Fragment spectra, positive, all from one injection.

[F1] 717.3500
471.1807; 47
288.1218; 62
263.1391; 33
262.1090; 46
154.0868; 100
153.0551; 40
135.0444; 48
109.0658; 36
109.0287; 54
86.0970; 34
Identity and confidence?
Low-mass fragments fit 154.0868 C8H12NO2+, 153.0551 C8H9O3+, 109.0287 C6H5O2+, 86.0970 C5H12N+. Often a marker: 86.0970 (leucine or isoleucine immonium); isomers are possible. Formula: undetermined. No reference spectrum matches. Elutes at 229 s.

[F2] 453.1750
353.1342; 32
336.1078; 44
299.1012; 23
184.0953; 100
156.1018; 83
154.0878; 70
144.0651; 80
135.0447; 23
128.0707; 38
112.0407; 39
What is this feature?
Low-mass fragments fit 144.0651 C6H10NO3+. Formula: undetermined. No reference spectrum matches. Elutes at 230 s.

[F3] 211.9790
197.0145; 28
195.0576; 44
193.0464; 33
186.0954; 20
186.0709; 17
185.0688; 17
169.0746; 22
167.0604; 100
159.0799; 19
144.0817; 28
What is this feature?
Formula: undetermined. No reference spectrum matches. Elutes at 231 s.

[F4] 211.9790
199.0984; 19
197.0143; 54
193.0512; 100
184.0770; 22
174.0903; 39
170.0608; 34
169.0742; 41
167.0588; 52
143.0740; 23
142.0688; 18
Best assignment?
Formula: undetermined. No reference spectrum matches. Elutes at 231 s.

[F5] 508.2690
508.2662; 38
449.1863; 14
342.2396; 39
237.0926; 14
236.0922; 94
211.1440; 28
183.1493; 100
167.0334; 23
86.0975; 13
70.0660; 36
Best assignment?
Low-mass fragments fit 70.0660 C4H8N+. Often a marker: 70.0660 (proline immonium); isomers are possible. Ranked ion formulas (unconfirmed): C22H42N3O8S+ (score 0.20, explains 81%). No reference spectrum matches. Elutes at 232 s.

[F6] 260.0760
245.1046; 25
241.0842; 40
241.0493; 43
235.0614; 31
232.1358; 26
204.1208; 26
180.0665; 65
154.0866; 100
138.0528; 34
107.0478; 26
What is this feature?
Low-mass fragments fit 154.0866 C8H12NO2+. Formula: undetermined. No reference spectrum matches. Elutes at 232 s.

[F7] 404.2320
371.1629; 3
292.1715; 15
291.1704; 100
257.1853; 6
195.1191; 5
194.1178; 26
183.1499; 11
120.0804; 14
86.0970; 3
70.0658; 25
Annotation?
Low-mass fragments fit 120.0804 C8H10N+, 70.0658 C4H8N+. Often a marker: 70.0658 (proline immonium); isomers are possible. Formula: undetermined. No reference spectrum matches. Elutes at 234 s.

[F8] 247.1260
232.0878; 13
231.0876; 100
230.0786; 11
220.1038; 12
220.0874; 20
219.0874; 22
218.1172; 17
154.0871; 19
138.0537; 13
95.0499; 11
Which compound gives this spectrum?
Formula: undetermined. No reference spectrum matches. Elutes at 235 s.

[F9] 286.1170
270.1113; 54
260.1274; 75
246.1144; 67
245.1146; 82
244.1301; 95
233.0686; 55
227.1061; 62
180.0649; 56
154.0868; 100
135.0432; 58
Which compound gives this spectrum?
Low-mass fragments fit 154.0868 C8H12NO2+. Formula: undetermined. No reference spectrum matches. Elutes at 235 s.

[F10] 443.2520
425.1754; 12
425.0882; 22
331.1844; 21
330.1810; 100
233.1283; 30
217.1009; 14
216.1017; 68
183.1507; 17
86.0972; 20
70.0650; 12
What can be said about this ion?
Low-mass fragments fit 86.0972 C5H12N+, 70.0650 C4H8N+. Often a marker: 86.0972 (leucine or isoleucine immonium); isomers are possible. Formula: undetermined. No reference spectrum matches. Elutes at 237 s.

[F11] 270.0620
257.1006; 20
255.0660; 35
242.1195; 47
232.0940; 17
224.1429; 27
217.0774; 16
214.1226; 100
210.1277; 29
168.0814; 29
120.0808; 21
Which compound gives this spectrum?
Low-mass fragments fit 120.0808 C8H10N+. Often a marker: 120.0808 (phenylalanine immonium); isomers are possible. Formula: undetermined. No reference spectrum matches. Elutes at 237 s.

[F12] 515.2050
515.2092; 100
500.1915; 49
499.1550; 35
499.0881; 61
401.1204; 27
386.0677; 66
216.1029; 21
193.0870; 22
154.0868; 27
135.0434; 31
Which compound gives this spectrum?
Low-mass fragments fit 154.0868 C8H12NO2+. Formula: undetermined. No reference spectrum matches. Elutes at 237 s.

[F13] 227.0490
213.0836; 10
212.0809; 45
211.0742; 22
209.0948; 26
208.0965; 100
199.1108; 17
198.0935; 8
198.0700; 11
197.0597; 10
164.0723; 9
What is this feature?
Formula: undetermined. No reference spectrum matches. Elutes at 239 s.

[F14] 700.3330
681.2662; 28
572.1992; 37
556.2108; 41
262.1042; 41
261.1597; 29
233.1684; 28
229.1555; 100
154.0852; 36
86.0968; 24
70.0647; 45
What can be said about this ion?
Low-mass fragments fit 86.0968 C5H12N+, 70.0647 C4H8N+. Often a marker: 86.0968 (leucine or isoleucine immonium), 70.0647 (proline immonium); isomers are possible. Formula: undetermined. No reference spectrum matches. Elutes at 239 s.

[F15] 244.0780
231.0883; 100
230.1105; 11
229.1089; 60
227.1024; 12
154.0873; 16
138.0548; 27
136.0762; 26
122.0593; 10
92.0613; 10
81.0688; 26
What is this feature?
Low-mass fragments fit 154.0873 C8H12NO2+. Formula: undetermined. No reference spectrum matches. Elutes at 240 s.

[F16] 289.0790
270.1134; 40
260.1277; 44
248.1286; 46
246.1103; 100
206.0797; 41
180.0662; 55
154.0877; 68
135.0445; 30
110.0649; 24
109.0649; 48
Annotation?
Low-mass fragments fit 109.0649 C7H9O+. Formula: undetermined. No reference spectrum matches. Elutes at 240 s.

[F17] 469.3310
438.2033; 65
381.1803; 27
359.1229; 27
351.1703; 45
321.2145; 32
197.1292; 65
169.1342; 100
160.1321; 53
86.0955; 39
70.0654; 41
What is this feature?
Low-mass fragments fit 169.1342 C9H17N2O+, 70.0654 C4H8N+. Often a marker: 70.0654 (proline immonium); isomers are possible. Formula: undetermined. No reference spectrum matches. Elutes at 241 s.

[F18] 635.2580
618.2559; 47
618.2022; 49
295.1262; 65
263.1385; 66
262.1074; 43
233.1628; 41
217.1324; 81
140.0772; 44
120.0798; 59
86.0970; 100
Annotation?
Low-mass fragments fit 86.0970 C5H12N+. Often a marker: 86.0970 (leucine or isoleucine immonium); isomers are possible. Formula: undetermined. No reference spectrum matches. Elutes at 242 s.

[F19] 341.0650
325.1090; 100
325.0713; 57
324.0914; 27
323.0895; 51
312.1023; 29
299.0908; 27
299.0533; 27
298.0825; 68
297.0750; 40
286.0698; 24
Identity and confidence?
Precursor loses C2H2O to 299.0533, CO2 to 297.0750. Formula: undetermined. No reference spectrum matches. Elutes at 243 s.

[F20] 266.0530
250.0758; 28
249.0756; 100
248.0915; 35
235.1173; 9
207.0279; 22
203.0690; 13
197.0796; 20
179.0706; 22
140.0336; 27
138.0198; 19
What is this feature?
Formula: undetermined. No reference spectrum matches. Elutes at 246 s.

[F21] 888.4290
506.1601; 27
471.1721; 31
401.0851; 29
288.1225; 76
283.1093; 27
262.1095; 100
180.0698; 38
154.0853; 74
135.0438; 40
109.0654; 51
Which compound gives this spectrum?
Low-mass fragments fit 109.0654 C7H9O+. Formula: undetermined. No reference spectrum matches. Elutes at 247 s.

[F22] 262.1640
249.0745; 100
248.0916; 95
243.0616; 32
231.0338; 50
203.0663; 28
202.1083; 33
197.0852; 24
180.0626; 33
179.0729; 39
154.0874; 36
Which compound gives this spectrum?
Formula: undetermined. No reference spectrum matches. Elutes at 247 s.

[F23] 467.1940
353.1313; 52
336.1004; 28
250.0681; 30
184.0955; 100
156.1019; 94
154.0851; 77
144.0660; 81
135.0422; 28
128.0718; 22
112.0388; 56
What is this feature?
Low-mass fragments fit 144.0660 C6H10NO3+, 112.0388 C5H6NO2+. Formula: undetermined. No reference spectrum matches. Elutes at 249 s.

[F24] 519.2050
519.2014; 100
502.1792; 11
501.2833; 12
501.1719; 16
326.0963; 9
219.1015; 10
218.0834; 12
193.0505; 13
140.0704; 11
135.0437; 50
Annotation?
Precursor loses NH3 to 502.1792. Ranked ion formulas (unconfirmed): C26H32N4NaO4S+ (score 0.09, explains 82%). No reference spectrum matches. Elutes at 249 s.

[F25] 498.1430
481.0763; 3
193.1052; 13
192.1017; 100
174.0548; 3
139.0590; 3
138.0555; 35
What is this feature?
Low-mass fragments fit 138.0555 C7H8NO2+. Formula: undetermined. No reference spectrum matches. Elutes at 251 s.

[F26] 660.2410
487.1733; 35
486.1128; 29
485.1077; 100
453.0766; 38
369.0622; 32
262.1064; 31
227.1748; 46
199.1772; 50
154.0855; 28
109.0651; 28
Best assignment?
Low-mass fragments fit 109.0651 C7H9O+. Formula: undetermined. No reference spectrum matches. Elutes at 252 s.

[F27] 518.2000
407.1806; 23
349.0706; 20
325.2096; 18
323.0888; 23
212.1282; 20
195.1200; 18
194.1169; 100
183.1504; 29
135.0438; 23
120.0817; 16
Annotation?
Low-mass fragments fit 120.0817 C8H10N+. Often a marker: 120.0817 (phenylalanine immonium); isomers are possible. Formula: undetermined. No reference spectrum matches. Elutes at 252 s.

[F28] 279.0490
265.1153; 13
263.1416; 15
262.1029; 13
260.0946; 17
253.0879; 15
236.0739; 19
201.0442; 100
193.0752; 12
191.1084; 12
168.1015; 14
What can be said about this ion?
Formula: undetermined. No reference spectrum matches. Elutes at 255 s.

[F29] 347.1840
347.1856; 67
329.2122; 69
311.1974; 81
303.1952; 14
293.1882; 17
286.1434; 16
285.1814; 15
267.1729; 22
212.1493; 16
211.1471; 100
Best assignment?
Precursor loses CO2 to 303.1952. Formula: undetermined. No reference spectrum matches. Elutes at 256 s.

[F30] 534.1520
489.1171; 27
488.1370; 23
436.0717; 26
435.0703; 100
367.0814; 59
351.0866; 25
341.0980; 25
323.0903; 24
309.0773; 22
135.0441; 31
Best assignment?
Ranked ion formulas (unconfirmed): C27H24N3O9+ (score 0.11, explains 92%). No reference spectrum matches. Elutes at 258 s.

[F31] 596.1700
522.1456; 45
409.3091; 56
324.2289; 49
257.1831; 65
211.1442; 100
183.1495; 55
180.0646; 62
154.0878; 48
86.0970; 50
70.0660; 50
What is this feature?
Low-mass fragments fit 86.0970 C5H12N+, 70.0660 C4H8N+. Often a marker: 86.0970 (leucine or isoleucine immonium), 70.0660 (proline immonium); isomers are possible. Formula: undetermined. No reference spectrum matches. Elutes at 260 s.

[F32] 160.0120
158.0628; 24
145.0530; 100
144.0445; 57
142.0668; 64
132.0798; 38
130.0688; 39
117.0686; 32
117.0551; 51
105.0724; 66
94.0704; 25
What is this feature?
Formula: undetermined. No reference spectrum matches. Elutes at 263 s.

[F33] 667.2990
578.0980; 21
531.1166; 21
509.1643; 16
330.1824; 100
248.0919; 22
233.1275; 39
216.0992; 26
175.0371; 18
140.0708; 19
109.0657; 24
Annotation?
Low-mass fragments fit 140.0708 C7H10NO2+, 109.0657 C7H9O+. Formula: undetermined. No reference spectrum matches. Elutes at 263 s.

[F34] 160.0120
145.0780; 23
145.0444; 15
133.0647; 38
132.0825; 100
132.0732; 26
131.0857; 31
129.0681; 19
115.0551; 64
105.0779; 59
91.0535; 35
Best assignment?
Formula: undetermined. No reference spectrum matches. Elutes at 264 s.

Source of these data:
Source: Lecanicillium psalliotae
MS platform: Xevo TQ MS
Sample metadata: strain: H35; medium: brown rice
Study: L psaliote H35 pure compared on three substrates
